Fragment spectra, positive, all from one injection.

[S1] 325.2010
111.0441 / 5.24 [C6H7O2+]
153.0547 / 7.81 [C8H9O3+]
181.0497 / 5.14 [C9H9O4+]
191.1068 / 5.39 [C12H15O2+]
209.1174 / 100.00 [C12H17O3+]
237.1123 / 95.65 [C13H17O4+ (loss of C5H12O)]
269.1383 / 19.89 [C14H21O5+ (loss of C4H8)]
293.1751 / 8.31 [C17H25O4+ (loss of CH4O)]
325.2045 / 4.55 [C18H29O5+ precursor]
-> C18H29O5+; most likely C18H28O5 as [M+H]+. No structure assigned. tR 10.1 min.

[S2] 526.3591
81.0701 / 7.60 [C6H9+]
83.0493 / 7.29 [C5H7O+]
83.0858 / 14.03 [C6H11+]
89.0599 / 29.79 [C4H9O2+]
95.0857 / 7.40 [C7H11+]
99.0442 / 16.08 [C5H7O2+]
101.0599 / 100.00 [C5H9O2+]
101.0963 / 38.75 [C6H13O+]
111.0442 / 37.87 [C6H7O2+]
117.0548 / 36.25 [C5H9O3+]
129.0547 / 26.00 [C6H9O3+]
133.0861 / 11.49 [C6H13O3+]
169.0865 / 7.57 [C9H13O3+]
189.1487 / 52.29 [C10H21O3+]
211.1689 / 8.06 [C13H23O2+]
263.1047 / 92.04
287.1491 / 29.59 [C14H23O6+]
347.2066 / 14.42
-> Tentatively bis[2-[2-(2-butoxyethoxy)ethoxy]ethyl] pentanedioate, CCCCOCCOCCOCCOC(=O)CCCC(=O)OCCOCCOCCOCCCC or a related isomer (C25H48O10, [M+NH4]+). tR 10.1 min.
Chance of each structure for C25H48O10 [M+NH4]+: bis[2-[2-(2-butoxyethoxy)ethoxy]ethyl] pentanedioate, CCCCOCCOCCOCCOC(=O)CCCC(=O)OCCOCCOCCOCCCC (0.16) | not listed (0.84)

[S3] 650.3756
83.0493 / 6.57 [C5H7O+]
101.0598 / 9.33 [C5H9O2+]
111.0442 / 36.38 [C6H7O2+]
115.0756 / 5.00 [C6H11O2+]
129.0547 / 19.40 [C6H9O3+]
143.0705 / 11.03 [C7H11O3+]
147.0653 / 5.08 [C6H11O4+]
161.0810 / 6.92 [C7H13O4+]
183.1015 / 8.18 [C10H15O3+]
201.1122 / 51.86 [C10H17O4+]
215.1281 / 100.00 [C11H19O4+]
255.1593 / 6.25 [C14H23O4+]
273.1698 / 39.62 [C14H25O5+]
401.2178 / 32.54 [C20H33O8+]
415.2328 / 33.86 [C21H35O8+]
473.2757 / 10.14 [C24H41O9+]
601.3268 / 4.66
615.3394 / 4.20 [C31H51O12+ (loss of H2O + NH3)]
-> C31H56NO13+; most likely C31H52O13 as [M+NH4]+. No structure assigned. tR 10.1 min.

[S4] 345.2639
81.0701 / 34.35 [C6H9+]
85.1013 / 49.09 [C6H13+]
93.0700 / 33.01 [C7H9+]
95.0856 / 63.66 [C7H11+]
107.0856 / 26.27 [C8H11+]
109.1013 / 21.44 [C8H13+]
113.0962 / 84.12 [C7H13O+]
121.1013 / 56.76 [C9H13+]
139.1119 / 45.87 [C9H15O+]
147.1169 / 29.47 [C11H15+]
149.0963 / 33.51 [C10H13O+]
165.1276 / 32.33 [C11H17O+]
183.1383 / 20.98 [C11H19O2+]
185.1175 / 25.75 [C10H17O3+]
193.1224 / 22.81
277.2162 / 100.00 [C18H29O2+ (loss of CH8O3)]
295.2264 / 38.73 [C18H31O3+ (loss of CH6O2)]
309.2422 / 59.07 [C19H33O3+ (loss of 2 H2O)]
-> A weak lead: FA 18:1;O3 methyl ester, C19H36O5, [M+H]+. tR 10.1 min.

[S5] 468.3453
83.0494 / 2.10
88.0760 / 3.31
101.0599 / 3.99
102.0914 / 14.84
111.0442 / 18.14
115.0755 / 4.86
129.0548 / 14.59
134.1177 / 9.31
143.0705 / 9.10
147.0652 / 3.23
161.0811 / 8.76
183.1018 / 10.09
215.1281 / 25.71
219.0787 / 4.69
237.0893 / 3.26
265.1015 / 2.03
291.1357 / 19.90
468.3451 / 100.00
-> Small ions: 161.0811 C7H13O4+, 143.0705 C7H11O3+, 134.1177 C6H16NO2+, 129.0548 C6H9O3+, 115.0755 C6H11O2+, 111.0442 C6H7O2+, 102.0914 C5H12NO+, 101.0599 C5H9O2+, 88.0760 C4H10NO+, 83.0494 C5H7O+. Candidate ion formulas, none certain: C23H51NO6P+ (score 0.32, explains 86%). tR 10.3 min.

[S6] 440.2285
83.0857 / 22.97 [C6H11+]
85.1013 / 4.03 [C6H13+]
89.0599 / 9.08 [C4H9O2+]
111.0442 / 4.75 [C6H7O2+]
111.0806 / 20.56 [C7H11O+]
115.0755 / 100.00 [C6H11O2+]
129.0911 / 8.38 [C7H13O2+]
133.0860 / 6.41 [C6H13O3+]
143.1069 / 51.17 [C8H15O2+]
201.1122 / 7.99 [C10H17O4+]
263.1046 / 8.38
-> Ion formula probably C22H34NO8+. Another ion of the same compound would help confirm this. tR 10.1 min.

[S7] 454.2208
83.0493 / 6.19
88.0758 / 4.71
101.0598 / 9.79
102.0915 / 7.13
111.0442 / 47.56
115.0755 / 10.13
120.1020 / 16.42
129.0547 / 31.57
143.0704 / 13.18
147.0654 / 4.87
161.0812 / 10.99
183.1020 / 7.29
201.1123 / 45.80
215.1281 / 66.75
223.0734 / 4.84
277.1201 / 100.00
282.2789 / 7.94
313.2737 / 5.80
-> Small ions: 161.0812 C7H13O4+, 143.0704 C7H11O3+, 129.0547 C6H9O3+, 120.1020 C5H14NO2+, 115.0755 C6H11O2+, 111.0442 C6H7O2+, 102.0915 C5H12NO+, 101.0598 C5H9O2+, 83.0493 C5H7O+. Candidate ion formulas, none certain: C19H37NO9P+ (score 0.23, explains 97%). tR 10.1 min.

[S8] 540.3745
81.0701 / 14.89 [C6H9+]
95.0856 / 14.01 [C7H11+]
101.0599 / 100.00 [C5H9O2+]
107.0857 / 14.60 [C8H11+]
109.1015 / 12.81 [C8H13+]
111.0442 / 38.18 [C6H7O2+]
115.0757 / 18.64 [C6H11O2+]
117.0549 / 19.34 [C5H9O3+]
119.0858 / 12.02 [C9H11+]
129.0548 / 33.91 [C6H9O3+]
133.1015 / 12.13 [C10H13+]
155.0707 / 18.99 [C8H11O3+]
183.1019 / 20.28 [C10H15O3+]
207.1585 / 14.22 [C10H23O4+]
261.1325 / 16.88
263.1053 / 16.04
277.1203 / 69.63
301.1638 / 25.44
-> Tentatively bis[2-[2-(2-butoxyethoxy)ethoxy]ethyl] hexanedioate, CCCCOCCOCCOCCOC(=O)CCCCC(=O)OCCOCCOCCOCCCC or a related isomer (C26H50O10, [M+NH4]+). tR 10.3 min.
Chance of each structure for C26H50O10 [M+NH4]+: bis[2-[2-(2-butoxyethoxy)ethoxy]ethyl] hexanedioate, CCCCOCCOCCOCCOC(=O)CCCCC(=O)OCCOCCOCCOCCCC (0.11) | not listed (0.89)

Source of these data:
Source given for the study: environmental samples
MS platform: Q Exactive
Study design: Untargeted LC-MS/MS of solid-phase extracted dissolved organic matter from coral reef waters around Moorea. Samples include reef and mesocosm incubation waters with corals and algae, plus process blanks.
Setting: coral reef, Moorea
Extract: solid-phase extraction (PPL)
Material: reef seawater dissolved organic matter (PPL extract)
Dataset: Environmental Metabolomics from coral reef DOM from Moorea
